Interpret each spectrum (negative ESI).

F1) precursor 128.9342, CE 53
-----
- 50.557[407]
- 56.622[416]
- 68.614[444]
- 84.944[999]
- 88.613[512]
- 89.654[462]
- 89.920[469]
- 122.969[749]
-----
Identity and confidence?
Reads as inorganic or metal-containing ion. This scan alone may not settle the call. (p = 0.78) The spectrum may be mixed. Observed at 910 s.

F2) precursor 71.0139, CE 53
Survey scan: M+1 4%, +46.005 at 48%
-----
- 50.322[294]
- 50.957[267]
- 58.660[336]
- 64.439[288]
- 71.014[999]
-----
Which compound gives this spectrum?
Ion formula probably C3H3O2-. This ion alone may not settle the call. Some main peaks are unassigned, so the spectrum may be mixed. Observed at 910 s.

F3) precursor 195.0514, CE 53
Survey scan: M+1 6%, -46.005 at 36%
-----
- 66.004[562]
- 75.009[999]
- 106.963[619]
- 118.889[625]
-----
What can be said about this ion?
Ion formula probably C7H7N4O3-. This scan alone may not settle the call. Some main peaks are unassigned, so the spectrum may be mixed. Observed at 910 s.

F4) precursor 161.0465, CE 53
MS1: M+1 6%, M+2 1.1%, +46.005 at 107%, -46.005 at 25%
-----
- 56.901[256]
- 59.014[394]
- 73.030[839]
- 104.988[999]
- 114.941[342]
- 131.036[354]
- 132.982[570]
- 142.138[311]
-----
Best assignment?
Ion formula probably C7H5N4O-. This ion alone may not settle the call. Some main peaks are unassigned, so the spectrum may be mixed. Observed at 913 s.

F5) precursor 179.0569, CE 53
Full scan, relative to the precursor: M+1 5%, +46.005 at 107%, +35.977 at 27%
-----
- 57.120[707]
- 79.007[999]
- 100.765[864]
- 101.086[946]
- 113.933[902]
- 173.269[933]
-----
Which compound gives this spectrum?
Ion formula probably C7H7N4O2-. This scan alone may not settle the call. Some main peaks are unassigned, so the spectrum may be mixed. Observed at 913 s.

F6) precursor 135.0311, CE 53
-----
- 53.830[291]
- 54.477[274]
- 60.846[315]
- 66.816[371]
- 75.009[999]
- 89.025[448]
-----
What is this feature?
Ion formula probably C5H3N4O-. This scan alone may not settle the call. The spectrum may be mixed. Observed at 913 s.

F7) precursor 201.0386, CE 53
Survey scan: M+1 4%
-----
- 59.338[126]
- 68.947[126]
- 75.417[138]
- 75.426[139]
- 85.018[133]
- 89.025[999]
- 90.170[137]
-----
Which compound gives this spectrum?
Ion formula probably C7H6N4NaO2-. This ion alone may not settle the call. (p = 0.82). Observed at 913 s.

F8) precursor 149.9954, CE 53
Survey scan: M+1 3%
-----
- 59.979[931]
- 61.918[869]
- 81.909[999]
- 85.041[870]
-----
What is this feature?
Reads as inorganic or metal-containing ion. (p = 0.65). Observed at 916 s.

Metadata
Source: Rattus norvegicus
MS platform: Thermo Q Exactive Orbitrap
Treatment: fluoxetine
Material: serum
Health: control (group housed)
Time: 3 weeks treatment
Dose: 15 mg/kg/day
Sample metadata: group: Control
Title: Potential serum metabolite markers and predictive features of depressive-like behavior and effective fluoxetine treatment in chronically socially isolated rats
